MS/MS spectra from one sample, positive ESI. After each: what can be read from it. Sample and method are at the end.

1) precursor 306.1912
strong (>30%): 101.0597 [C5H9O2+] 149.0961 [C10H13O+ (C4H15NO5 lost)] 207.1380 [C13H19O2+ (CH9NO4 lost)] 225.1484 [C13H21O3+ (CH7NO3 lost)]
medium (5-30%): 70.0654 72.0811 99.0439 [C5H7O2+] 116.0707 119.0856 [C9H11+ (C5H17NO6 lost)] 125.0962 [C8H13O+ (C6H15NO5 lost)] 137.0602 [C8H9O2+ (C6H19NO4 lost)] 143.1068 [C8H15O2+ (C6H13NO4 lost)] 153.0912 [C9H13O2+ (C5H15NO4 lost)] 167.1067 [C10H15O2+ (C4H13NO4 lost)] 208.1417 218.0811 226.1515 243.1589 [C13H23O4+ (CH5NO2 lost)]
Ion C14H28NO6+, likely [M+NH4]+ of C14H24O6; structure open. Elutes at 147 s.

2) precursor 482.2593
strong (>30%): 115.0391 [C5H7O3+] 153.1275 [C10H17O+]
medium (5-30%): 70.0655 71.0494 [C4H7O+] 72.0810 81.0701 [C6H9+] 85.0285 [C4H5O2+] 86.0965 87.0441 [C4H7O2+] 91.8896 93.0701 [C7H9+] 97.0284 [C5H5O2+] 116.0707 133.0497 [C5H9O4+] 135.1170 [C10H15+] 154.1308 184.0854 288.8633
Composition C21H40NO11+; not identified further. A better scan would help confirm this. Elutes at 172 s.

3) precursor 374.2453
strong (>30%): 206.1179 [C12H16NO2+ (C9H16N2O lost)] 232.1332 [C14H18NO2+ (C7H14N2O lost)] 249.1597 [C14H21N2O2+ (C7H11NO lost)]
medium (5-30%): 56.0500 [C3H6N+] 84.0809 [C5H10N+] 86.0965 [C5H12N+] 91.8884 99.0442 [C5H7O2+] 109.1015 [C8H13+] 143.1071 [C8H15O2+] 153.0912 [C9H13O2+] 170.0603 [C11H8NO+] 180.1025 [C10H14NO2+ (C11H18N2O lost)] 194.1180 [C11H16NO2+ (C10H16N2O lost)] 220.1338 [C13H18NO2+ (C8H14N2O lost)] 233.1366 250.1632 374.2447 [C21H32N3O3+ precursor]
Ion C21H32N3O3+, likely [M+H]+ of C21H31N3O3; structure open. Elutes at 183 s.

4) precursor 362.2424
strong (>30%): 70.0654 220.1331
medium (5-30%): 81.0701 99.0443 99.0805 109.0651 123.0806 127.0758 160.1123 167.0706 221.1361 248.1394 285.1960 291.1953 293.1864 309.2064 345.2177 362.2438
Low-mass fragments fit 167.0706 C9H11O3+, 160.1123 C11H14N+, 127.0758 C7H11O2+, 123.0806 C8H11O+, 109.0651 C7H9O+, 99.0805 C6H11O+, 99.0443 C5H7O2+, 81.0701 C6H9+, 70.0654 C4H8N+. Commonly read as 70.0654 (proline immonium), though other structures fit. Elutes at 184 s.

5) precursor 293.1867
strong (>30%): 168.1019 [C9H14NO2+ (C7H11NO lost)]
medium (5-30%): 105.0699 [C8H9+ (C8H16N2O3 lost)] 107.0856 [C8H11+ (C8H14N2O3 lost)] 108.0808 [C7H10N+ (C9H15NO3 lost)] 123.0806 [C8H11O+ (C8H14N2O2 lost)] 125.0599 [C7H9O2+ (C9H16N2O lost)] 127.1120 [C8H15O+ (C8H10N2O2 lost)] 150.0914 [C9H12NO+ (C7H13NO2 lost)] 155.1067 [C9H15O2+ (C7H10N2O lost)] 169.1054 175.1484 [C13H19+ (C3H6N2O3 lost)] 193.1590 [C13H21O+ (C3H4N2O2 lost)] 209.1174 [C12H17O3+ (C4H8N2 lost)] 275.1757 [C16H23N2O2+ (H2O lost)] 293.1861 [C16H25N2O3+ precursor]
weak (<5%): 90.9766 126.0915 [C7H12NO+ (C9H13NO2 lost)] 275.2000
Composition C16H25N2O3+; not identified further. A better scan would help confirm this. Elutes at 214 s.

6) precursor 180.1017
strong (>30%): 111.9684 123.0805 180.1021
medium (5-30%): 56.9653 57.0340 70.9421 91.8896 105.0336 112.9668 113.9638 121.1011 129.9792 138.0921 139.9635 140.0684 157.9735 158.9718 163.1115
Best ion formula, uncertain: C10H14NO2+. Some main peaks are unassigned, so the spectrum may be mixed. Elutes at 270 s.

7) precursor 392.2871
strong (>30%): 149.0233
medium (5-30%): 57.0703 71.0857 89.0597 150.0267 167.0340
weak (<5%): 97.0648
[M+H]+ of C24H38O4; probably 12-Ketolithocholic acid, CC(CCC(=O)O)C1CCC2C3CCC4CC(O)CCC4(C)C3CC(=O)C12C or a near isomer. What was isolated is the M+1 isotope of that ion. Elutes at 287 s.

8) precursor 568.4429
strong (>30%): 57.0703 [C4H9+] 89.0597 [C4H9O2+] 133.0861 [C6H13O3+]
medium (5-30%): 69.0702 [C5H9+] 71.0857 [C5H11+] 83.0856 [C6H11+] 85.1013 [C6H13+] 87.0441 [C4H7O2+] 90.9766 96.8804 97.1010 [C7H13+] 103.0389 [C4H7O3+] 111.1169 [C8H15+] 125.1325 [C9H17+] 177.1122 [C8H17O4+] 381.2886 501.2141 503.4088
Best ion formula, uncertain: C29H62NO9+. Elutes at 349 s.

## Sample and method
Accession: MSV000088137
